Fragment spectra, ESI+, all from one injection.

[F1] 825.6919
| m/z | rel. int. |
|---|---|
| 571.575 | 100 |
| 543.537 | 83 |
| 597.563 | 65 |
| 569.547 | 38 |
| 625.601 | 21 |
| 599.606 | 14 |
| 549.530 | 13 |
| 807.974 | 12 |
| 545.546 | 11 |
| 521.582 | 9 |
Likely formula C51H94O6 ([M+Na]+, ion C51H94NaO6+). Class: Glycerolipids. This scan alone may not settle the call. Elutes at 69.7 min.

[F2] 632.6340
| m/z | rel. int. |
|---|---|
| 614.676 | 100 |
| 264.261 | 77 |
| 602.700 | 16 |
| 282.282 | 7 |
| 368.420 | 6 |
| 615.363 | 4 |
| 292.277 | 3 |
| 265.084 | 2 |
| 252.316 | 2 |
Ion formula C42H82NO2+; adduct and structure open. This scan alone may not settle the call. Some main peaks are unassigned, so the spectrum may be mixed. Elutes at 65.9 min.

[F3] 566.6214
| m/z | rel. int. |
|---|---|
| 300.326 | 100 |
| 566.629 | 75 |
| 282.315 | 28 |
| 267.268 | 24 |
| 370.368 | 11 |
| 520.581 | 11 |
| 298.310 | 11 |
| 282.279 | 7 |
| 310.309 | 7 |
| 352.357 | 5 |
Tentative formulas, best first: C38H80NO+, score 0.42. Mass differences fit C2H6O to 520.581. Elutes at 67.6 min.

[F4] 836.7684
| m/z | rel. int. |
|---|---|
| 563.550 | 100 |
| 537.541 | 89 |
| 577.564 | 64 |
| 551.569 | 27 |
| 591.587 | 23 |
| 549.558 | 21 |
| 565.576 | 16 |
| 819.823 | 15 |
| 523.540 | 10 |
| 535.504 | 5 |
Ion formula C52H102NO6+; adduct and structure open. This scan alone may not settle the call. Elutes at 70.7 min.

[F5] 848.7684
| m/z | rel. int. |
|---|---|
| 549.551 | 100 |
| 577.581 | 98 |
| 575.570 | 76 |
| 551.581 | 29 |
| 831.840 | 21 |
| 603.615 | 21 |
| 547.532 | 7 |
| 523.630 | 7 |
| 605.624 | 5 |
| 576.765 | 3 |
Ion formula probably C53H102NO6+. Elutes at 70.7 min.

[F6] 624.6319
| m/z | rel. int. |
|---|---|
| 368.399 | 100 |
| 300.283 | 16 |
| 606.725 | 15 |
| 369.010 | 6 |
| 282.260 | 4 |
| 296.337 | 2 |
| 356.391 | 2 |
Ion formula C40H82NO3+; adduct and structure open. This scan alone may not settle the call. Elutes at 67.1 min.

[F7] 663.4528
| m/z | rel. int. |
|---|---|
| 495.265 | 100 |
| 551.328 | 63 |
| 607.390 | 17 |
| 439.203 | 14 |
Main product ions: 551.328 C34H48O4P+, 495.265 C30H40O4P+. Likely Tris(2,4-di-tert-butylphenyl)phosphate, CC(C)(C)c1ccc(OP(=O)(Oc2ccc(C(C)(C)C)cc2C(C)(C)C)Oc2ccc(C(C)(C)C)cc2C(C)(C)C)c(C(C)(C)C)c1 (C42H63O4P, [M+H]+). Class: Organic phosphoric acids and derivatives. Elutes at 66.2 min.
Candidates for C42H63O4P [M+H]+, with the chance of each: 0.80 Tris(2,4-di-tert-butylphenyl)phosphate, CC(C)(C)c1ccc(OP(=O)(Oc2ccc(C(C)(C)C)cc2C(C)(C)C)Oc2ccc(C(C)(C)C)cc2C(C)(C)C)c(C(C)(C)C)c1 | 0.04 tris(3,5-ditert-butylphenyl) phosphate, CC(C)(C)c1cc(OP(=O)(Oc2cc(C(C)(C)C)cc(C(C)(C)C)c2)Oc2cc(C(C)(C)C)cc(C(C)(C)C)c2)cc(C(C)(C)C)c1 | 0.16 none of these

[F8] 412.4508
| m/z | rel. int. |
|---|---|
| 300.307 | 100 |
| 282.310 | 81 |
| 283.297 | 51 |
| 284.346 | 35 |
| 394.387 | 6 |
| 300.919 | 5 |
Ion formula C27H58NO+; adduct and structure open. This scan alone may not settle the call. Some main peaks are unassigned, so the spectrum may be mixed. Elutes at 66.8 min.

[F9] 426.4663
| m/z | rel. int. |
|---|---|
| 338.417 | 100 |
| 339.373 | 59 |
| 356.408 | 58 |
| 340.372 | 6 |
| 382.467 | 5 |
Ion formula C28H60NO+; adduct and structure open. This scan alone may not settle the call. Some main peaks are unassigned, so the spectrum may be mixed. Elutes at 68.1 min.

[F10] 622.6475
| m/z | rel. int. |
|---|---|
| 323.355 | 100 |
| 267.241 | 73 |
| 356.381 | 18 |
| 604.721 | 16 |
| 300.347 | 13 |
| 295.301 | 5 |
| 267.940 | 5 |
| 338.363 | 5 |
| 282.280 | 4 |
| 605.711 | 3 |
Ion formula probably C41H84NO2+. This scan alone may not settle the call. Elutes at 68.5 min.

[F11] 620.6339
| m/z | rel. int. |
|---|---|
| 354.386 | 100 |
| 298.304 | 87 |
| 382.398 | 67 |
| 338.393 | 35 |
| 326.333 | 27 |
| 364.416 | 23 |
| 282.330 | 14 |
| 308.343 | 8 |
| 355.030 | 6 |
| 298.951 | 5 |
Likely the lipid Cer 41:0;O2 (C41H83NO3, [M+H-H2O]+). Elutes at 70.6 min.

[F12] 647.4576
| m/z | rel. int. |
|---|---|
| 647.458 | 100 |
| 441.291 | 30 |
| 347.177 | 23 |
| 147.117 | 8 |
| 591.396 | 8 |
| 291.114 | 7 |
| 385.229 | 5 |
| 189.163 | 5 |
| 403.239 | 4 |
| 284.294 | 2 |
[M+H]+ of C42H63O3P; best candidate, uncertain: Irgafos 168, CC(C)(C)c1ccc(OP(Oc2ccc(C(C)(C)C)cc2C(C)(C)C)Oc2ccc(C(C)(C)C)cc2C(C)(C)C)c(C(C)(C)C)c1. Class: Benzene and substituted derivatives. Elutes at 65.7 min.
Candidates for C42H63O3P [M+H]+, with the chance of each: 0.61 Irgafos 168, CC(C)(C)c1ccc(OP(Oc2ccc(C(C)(C)C)cc2C(C)(C)C)Oc2ccc(C(C)(C)C)cc2C(C)(C)C)c(C(C)(C)C)c1 | 0.04 tris(3,5-ditert-butylphenyl) phosphite, CC(C)(C)c1cc(OP(Oc2cc(C(C)(C)C)cc(C(C)(C)C)c2)Oc2cc(C(C)(C)C)cc(C(C)(C)C)c2)cc(C(C)(C)C)c1 | 0.35 none of these

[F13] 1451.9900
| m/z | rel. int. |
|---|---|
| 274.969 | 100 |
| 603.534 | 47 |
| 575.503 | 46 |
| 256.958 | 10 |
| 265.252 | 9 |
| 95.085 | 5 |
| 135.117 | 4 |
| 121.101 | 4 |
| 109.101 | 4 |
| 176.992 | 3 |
Fragment formulas: 274.969 C3H10NaO9P2+, 265.252 C18H33O+, 256.958 C3H8NaO8P2+, 95.085 C7H11+. Likely formula C79H146O17P2 ([M+Na]+, ion C79H146NaO17P2+). Class: Glycerophospholipids. Elutes at 66.8 min.

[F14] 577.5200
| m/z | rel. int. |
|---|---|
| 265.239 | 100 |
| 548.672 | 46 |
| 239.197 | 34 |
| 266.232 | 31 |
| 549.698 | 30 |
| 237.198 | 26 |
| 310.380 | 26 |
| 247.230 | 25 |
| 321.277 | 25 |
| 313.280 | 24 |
Ion formula C37H69O4+; adduct and structure open. This scan alone may not settle the call. Elutes at 70.5 min.

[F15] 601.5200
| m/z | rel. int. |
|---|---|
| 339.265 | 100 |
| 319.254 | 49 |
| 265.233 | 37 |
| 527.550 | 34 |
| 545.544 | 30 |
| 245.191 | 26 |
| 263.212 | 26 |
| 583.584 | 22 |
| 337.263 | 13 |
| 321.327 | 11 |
Ion formula probably C39H69O4+. This scan alone may not settle the call. Some main peaks are unassigned, so the spectrum may be mixed. Elutes at 70.7 min.

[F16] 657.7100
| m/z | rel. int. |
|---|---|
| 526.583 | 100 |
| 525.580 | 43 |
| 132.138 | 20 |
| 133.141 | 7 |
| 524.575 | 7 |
Reads as inorganic or metal-containing ion. Elutes at 66.9 min.

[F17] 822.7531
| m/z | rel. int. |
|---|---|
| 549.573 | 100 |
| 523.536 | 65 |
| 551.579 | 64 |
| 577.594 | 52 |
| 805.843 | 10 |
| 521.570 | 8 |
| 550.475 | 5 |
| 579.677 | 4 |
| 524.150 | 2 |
Ion formula C51H100NO6+; adduct and structure open. This scan alone may not settle the call. Elutes at 70.6 min.

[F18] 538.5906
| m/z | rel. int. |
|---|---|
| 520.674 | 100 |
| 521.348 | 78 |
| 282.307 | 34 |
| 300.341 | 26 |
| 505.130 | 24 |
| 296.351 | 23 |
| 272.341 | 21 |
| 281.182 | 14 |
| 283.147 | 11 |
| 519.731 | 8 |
Ion formula C36H76NO+; adduct and structure open. This scan alone may not settle the call. Elutes at 67.3 min.

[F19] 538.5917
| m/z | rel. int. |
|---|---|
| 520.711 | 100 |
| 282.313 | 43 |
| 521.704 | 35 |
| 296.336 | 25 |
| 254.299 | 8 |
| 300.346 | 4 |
Reads as inorganic or metal-containing ion. This scan alone may not settle the call. Elutes at 68.3 min.

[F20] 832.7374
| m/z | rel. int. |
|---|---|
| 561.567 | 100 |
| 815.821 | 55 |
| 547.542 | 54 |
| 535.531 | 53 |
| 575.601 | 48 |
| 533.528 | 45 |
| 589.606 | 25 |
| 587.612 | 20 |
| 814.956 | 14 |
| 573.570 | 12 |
Assigned ions: 587.612 C41H79O+, 547.542 C37H71O2+, 533.528 C36H69O2+. Ion formula probably C52H98NO6+. Class: Glycerolipids. Elutes at 69.5 min.

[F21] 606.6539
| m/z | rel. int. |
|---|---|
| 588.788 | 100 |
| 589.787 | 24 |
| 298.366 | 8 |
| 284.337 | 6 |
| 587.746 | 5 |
Reads as inorganic or metal-containing ion. This scan alone may not settle the call. Elutes at 70.1 min.

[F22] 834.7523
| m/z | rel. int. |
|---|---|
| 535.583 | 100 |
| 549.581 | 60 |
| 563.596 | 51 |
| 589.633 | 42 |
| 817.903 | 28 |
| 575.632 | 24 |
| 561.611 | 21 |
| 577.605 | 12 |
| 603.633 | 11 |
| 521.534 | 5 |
Ion formula C52H100NO6+; adduct and structure open. This scan alone may not settle the call. Elutes at 70.0 min.

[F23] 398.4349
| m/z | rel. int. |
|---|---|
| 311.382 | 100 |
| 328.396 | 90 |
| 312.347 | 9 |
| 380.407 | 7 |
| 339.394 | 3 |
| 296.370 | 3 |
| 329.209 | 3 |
Ion formula C26H56NO+; adduct and structure open. This scan alone may not settle the call. Some main peaks are unassigned, so the spectrum may be mixed. Elutes at 66.4 min.

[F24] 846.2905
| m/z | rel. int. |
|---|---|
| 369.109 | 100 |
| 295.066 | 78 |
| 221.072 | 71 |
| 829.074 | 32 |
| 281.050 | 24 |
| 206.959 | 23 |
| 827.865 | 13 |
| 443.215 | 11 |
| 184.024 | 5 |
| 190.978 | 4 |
Reads as siloxane background ion. This scan alone may not settle the call. Elutes at 66.6 min.

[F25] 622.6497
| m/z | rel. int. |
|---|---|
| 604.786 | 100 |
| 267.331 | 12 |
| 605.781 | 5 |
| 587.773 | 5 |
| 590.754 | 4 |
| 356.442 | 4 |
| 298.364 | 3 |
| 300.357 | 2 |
Ion formula probably C41H84NO2+. This scan alone may not settle the call. Elutes at 67.4 min.

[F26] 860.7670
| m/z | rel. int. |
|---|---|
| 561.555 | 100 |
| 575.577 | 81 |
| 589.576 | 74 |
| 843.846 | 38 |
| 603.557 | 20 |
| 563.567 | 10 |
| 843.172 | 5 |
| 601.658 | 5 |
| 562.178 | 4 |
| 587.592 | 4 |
Ion formula C54H102NO6+; adduct and structure open. Class: Glycerolipids. This scan alone may not settle the call. Elutes at 70.1 min.

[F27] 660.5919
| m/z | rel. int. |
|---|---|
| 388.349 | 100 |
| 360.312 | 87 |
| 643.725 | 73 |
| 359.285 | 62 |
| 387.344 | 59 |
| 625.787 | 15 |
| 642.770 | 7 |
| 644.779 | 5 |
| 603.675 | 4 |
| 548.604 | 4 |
Ion formula probably C42H78NO4+. This scan alone may not settle the call. Elutes at 68.0 min.

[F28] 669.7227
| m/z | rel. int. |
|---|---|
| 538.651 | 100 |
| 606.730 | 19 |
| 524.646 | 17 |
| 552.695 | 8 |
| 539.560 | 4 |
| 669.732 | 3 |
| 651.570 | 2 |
Reads as inorganic or metal-containing ion. Elutes at 67.9 min.

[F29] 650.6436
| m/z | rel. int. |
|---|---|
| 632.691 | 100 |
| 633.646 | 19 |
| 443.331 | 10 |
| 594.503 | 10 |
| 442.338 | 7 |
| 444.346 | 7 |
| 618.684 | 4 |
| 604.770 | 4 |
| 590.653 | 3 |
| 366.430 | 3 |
Ion formula C42H84NO3+; adduct and structure open. Another ion of the same compound would help confirm this. Elutes at 65.9 min.

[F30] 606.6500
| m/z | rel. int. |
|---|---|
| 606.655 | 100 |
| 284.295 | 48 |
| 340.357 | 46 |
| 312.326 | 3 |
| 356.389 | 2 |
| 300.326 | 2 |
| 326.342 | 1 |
Ion formula probably C41H84NO+. Elutes at 68.9 min.
Candidates for C41H83NO [M+H]+, with the chance of each: 0.07 CCCCCCCCCCCCCCCCCCCCCC(=O)NCCCCCCCCCCCCCCCCCCC (in silico) | 0.05 CCCCCCCCCCCCCCCCCCCCCCCNC(=O)CCCCCCCCCCCCCCCCC (in silico) | 0.88 none of these

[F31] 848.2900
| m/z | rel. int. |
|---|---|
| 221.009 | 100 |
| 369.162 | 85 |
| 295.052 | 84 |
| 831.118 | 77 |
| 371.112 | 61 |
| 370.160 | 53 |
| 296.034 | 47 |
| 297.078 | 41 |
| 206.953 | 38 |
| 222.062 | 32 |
Reads as siloxane background ion. This scan alone may not settle the call. Elutes at 66.6 min.

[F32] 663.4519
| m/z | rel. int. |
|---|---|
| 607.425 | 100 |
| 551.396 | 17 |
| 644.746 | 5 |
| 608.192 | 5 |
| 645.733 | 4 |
Likely Tris(2,4-di-tert-butylphenyl)phosphate, CC(C)(C)c1ccc(OP(=O)(Oc2ccc(C(C)(C)C)cc2C(C)(C)C)Oc2ccc(C(C)(C)C)cc2C(C)(C)C)c(C(C)(C)C)c1 (C42H63O4P, [M+H]+). This scan alone may not settle the call. Elutes at 67.2 min.
Candidates for C42H63O4P [M+H]+, with the chance of each: 0.74 Tris(2,4-di-tert-butylphenyl)phosphate, CC(C)(C)c1ccc(OP(=O)(Oc2ccc(C(C)(C)C)cc2C(C)(C)C)Oc2ccc(C(C)(C)C)cc2C(C)(C)C)c(C(C)(C)C)c1 | 0.04 tris(3,5-ditert-butylphenyl) phosphate, CC(C)(C)c1cc(OP(=O)(Oc2cc(C(C)(C)C)cc(C(C)(C)C)c2)Oc2cc(C(C)(C)C)cc(C(C)(C)C)c2)cc(C(C)(C)C)c1 | 0.22 none of these

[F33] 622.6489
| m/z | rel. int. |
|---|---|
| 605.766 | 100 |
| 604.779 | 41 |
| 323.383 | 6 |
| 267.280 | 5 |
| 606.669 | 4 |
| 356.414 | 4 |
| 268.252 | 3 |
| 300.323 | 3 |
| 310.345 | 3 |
Ion formula probably C41H84NO2+. Elutes at 66.1 min.

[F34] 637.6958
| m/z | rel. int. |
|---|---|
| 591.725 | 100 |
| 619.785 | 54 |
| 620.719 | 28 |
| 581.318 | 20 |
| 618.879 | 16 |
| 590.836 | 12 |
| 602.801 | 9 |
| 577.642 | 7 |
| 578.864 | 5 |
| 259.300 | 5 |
Reads as inorganic or metal-containing ion. Elutes at 68.9 min.

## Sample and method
Organism or sample type: Homo sapiens
Mass spectrometer: LTQ Orbitrap Velos
This injection: method: lipidomics, positive mode, LC-MS/MS, LTQ Orbitrap Velos; treatment: mock infection; time: 48 h; extract: MPLEx chloroform/methanol, lipid phase; material: primary human airway epithelial cells
Dataset: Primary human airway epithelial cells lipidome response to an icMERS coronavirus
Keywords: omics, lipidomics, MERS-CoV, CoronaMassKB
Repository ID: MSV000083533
